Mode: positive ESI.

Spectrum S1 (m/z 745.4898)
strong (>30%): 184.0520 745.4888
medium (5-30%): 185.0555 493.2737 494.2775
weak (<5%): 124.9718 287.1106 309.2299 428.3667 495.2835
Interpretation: Tentative formulas, best first: C35H75N2O10P2+, score 0.10. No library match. Eluted at 9.1 min.

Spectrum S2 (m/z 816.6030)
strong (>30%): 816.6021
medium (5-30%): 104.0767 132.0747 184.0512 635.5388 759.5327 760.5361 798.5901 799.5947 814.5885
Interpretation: Losses from the precursor: H2O to 798.5901. No formula scored well. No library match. Eluted at 9.1 min.

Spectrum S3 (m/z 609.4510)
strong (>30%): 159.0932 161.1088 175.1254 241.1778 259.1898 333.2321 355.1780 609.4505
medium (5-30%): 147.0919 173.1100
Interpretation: No formula scored well. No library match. Eluted at 8.7 min.

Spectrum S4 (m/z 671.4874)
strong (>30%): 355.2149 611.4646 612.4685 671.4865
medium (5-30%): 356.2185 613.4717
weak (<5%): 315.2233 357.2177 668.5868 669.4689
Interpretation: Losses from the precursor: C2H4O2 to 611.4646. [M+Na]+ of C39H68O7; a weak lead is Uvaricin, CCCCCCCCCCC(OC(C)=O)C1CCC(C2CCC(C(O)CCCCCCCCCCCCC3=CC(C)OC3=O)O2)O1 or something close to it. Eluted at 10.0 min.

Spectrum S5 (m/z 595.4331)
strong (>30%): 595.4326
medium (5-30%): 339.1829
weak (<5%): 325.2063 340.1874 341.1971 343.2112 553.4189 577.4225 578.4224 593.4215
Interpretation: Losses from the precursor: H2O to 577.4225. No formula scored well. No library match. Eluted at 10.0 min.

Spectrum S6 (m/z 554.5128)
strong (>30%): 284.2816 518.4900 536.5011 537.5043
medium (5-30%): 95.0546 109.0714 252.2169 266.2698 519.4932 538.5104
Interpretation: Losses from the precursor: H2O to 536.5011, 2 H2O to 518.4900. No formula scored well. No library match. Eluted at 10.2 min.

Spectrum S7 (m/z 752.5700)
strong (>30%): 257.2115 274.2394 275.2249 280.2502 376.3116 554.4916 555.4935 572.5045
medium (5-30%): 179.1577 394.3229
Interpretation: Losses from the precursor: C6H12O6 to 572.5045. No formula scored well. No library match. Eluted at 9.3 min.

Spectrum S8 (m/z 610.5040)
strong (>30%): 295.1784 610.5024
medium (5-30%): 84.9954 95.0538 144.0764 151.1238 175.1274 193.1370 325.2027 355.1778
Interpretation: Fragments with one fitting formula: 144.0764 C5H10N3O2+. No formula scored well. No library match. Eluted at 8.9 min.

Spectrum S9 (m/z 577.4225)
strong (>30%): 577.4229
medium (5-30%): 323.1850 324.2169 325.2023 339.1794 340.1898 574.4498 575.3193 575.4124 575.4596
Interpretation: No formula scored well. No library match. Eluted at 10.5 min.

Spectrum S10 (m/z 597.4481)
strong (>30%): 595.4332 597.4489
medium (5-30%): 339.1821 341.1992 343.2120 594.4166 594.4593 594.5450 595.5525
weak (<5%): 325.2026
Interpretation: No formula scored well. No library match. Eluted at 9.9 min.

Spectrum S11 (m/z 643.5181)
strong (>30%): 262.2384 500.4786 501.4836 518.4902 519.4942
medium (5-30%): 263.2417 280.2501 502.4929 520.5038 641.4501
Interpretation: Tentative composition C36H72N2O5P+. This ion alone may not settle the call. Eluted at 9.5 min.

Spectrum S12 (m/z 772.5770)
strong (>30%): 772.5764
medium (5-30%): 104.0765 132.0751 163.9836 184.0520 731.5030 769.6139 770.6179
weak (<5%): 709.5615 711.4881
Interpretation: No formula scored well. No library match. Eluted at 11.7 min.

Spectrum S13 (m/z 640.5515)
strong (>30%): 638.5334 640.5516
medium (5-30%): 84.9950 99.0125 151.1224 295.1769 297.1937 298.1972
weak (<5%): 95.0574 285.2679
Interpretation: Fragments with one fitting formula: 151.1224 C9H15N2+. Tentative formulas, best first: C38H74NO6+, score 0.20. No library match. Eluted at 11.8 min.

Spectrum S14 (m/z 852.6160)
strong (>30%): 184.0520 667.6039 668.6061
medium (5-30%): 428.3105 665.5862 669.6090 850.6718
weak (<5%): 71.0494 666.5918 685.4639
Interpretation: Tentative composition C48H87NO9P+. (p = 0.52). Eluted at 9.3 min.

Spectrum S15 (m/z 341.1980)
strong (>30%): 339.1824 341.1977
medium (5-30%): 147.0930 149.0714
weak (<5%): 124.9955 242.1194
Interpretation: Tentative formulas, best first: C19H25N4O2+, score 0.18. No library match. Eluted at 10.2 min.

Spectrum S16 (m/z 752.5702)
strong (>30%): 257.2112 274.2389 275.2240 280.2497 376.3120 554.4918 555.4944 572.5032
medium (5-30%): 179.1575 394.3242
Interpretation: No formula scored well. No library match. Eluted at 9.3 min.

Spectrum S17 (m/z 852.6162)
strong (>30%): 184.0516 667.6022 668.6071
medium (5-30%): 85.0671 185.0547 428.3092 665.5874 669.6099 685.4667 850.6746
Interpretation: Tentative composition C48H87NO9P+. (p = 0.52). Eluted at 9.2 min.

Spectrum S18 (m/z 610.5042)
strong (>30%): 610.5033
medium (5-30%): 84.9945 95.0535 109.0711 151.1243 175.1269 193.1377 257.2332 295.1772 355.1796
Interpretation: No formula scored well. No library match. Eluted at 8.8 min.

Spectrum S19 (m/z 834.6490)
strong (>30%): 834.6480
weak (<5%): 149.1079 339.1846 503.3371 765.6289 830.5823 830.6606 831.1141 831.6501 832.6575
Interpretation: Fragments with one fitting formula: 149.1079 C9H13N2+. No formula scored well. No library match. Eluted at 11.2 min.

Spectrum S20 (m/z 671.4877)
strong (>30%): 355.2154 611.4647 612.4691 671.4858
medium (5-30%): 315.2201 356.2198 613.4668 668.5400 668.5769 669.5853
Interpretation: Losses from the precursor: C2H4O2 to 611.4647. Tentative composition C39H68NaO7+. Eluted at 10.0 min.

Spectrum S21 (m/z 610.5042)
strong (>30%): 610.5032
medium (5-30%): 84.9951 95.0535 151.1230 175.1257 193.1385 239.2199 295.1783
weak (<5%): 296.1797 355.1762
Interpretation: Fragments with one fitting formula: 151.1230 C9H15N2+. No formula scored well. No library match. Eluted at 8.8 min.

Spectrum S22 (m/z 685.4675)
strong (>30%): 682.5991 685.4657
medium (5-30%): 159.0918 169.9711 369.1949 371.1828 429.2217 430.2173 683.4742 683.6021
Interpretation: No formula scored well. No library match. Eluted at 9.5 min.

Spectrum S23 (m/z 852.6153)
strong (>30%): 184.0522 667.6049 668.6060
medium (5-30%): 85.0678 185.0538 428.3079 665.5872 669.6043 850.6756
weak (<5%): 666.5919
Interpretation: Tentative composition C48H87NO9P+. (p = 0.52). Eluted at 9.5 min.

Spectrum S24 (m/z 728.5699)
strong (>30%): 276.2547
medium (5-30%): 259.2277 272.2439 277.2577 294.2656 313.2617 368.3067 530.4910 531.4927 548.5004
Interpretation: Tentative composition C41H78NO9+. This scan alone may not settle the call. Eluted at 9.2 min.

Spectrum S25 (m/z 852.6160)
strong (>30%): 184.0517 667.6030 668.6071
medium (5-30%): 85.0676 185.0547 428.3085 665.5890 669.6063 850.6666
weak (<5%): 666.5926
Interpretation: Tentative composition C48H87NO9P+. (p = 0.52). Eluted at 9.2 min.

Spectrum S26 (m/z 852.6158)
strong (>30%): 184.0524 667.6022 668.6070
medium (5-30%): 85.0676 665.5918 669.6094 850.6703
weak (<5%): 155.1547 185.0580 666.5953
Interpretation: Tentative composition C48H87NO9P+. (p = 0.52). Eluted at 9.5 min.

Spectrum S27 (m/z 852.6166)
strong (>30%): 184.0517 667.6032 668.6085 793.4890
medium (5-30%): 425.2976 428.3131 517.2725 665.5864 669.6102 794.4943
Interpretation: Tentative composition C48H87NO9P+. (p = 0.52). Eluted at 8.7 min.

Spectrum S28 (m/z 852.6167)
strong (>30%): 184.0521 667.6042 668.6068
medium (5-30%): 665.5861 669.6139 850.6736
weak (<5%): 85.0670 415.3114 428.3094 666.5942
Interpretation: Tentative composition C48H87NO9P+. (p = 0.52). Eluted at 9.5 min.

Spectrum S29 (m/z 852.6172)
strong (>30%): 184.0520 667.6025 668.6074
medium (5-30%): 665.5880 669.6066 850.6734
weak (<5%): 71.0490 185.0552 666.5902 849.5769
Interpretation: Tentative composition C48H87NO9P+. (p = 0.52). Eluted at 9.3 min.

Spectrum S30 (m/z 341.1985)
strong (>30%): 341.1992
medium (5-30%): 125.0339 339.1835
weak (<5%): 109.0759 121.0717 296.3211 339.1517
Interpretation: Fragments with one fitting formula: 125.0339 C5H5N2O2+, 109.0759 C6H9N2+. No formula scored well. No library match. Eluted at 10.4 min.

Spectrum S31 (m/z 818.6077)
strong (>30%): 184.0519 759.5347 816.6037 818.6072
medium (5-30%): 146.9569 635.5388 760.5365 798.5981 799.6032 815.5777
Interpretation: Losses from the precursor: HF to 798.5981, C3H9N to 759.5347. No formula scored well. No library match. Eluted at 9.5 min.

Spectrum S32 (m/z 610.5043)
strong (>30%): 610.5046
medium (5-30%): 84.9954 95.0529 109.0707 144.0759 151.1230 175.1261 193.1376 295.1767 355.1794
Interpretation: Fragments with one fitting formula: 151.1230 C9H15N2+. No formula scored well. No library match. Eluted at 8.8 min.

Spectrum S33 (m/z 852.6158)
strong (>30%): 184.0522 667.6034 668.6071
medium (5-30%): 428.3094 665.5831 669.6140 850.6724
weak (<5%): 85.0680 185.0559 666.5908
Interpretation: Tentative composition C48H87NO9P+. (p = 0.52). Eluted at 9.4 min.

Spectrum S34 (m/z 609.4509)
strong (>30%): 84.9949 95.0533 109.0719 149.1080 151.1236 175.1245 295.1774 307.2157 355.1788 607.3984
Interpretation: No formula scored well. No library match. Eluted at 8.8 min.

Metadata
Organism or sample type: Sarcophyton trocheliophorum
MS platform: maXis
Study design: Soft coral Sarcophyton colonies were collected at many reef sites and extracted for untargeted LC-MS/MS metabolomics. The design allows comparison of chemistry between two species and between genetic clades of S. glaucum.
This injection: latitude and longitude as deposited: 7.54 N, 134.47 E; material: soft coral tissue, dried; extract: dichloromethane-methanol (1:1); method: C18 reverse phase, ESI positive, maXis
Data set: Sarcophyton coral samples from Palau
Keywords: coral
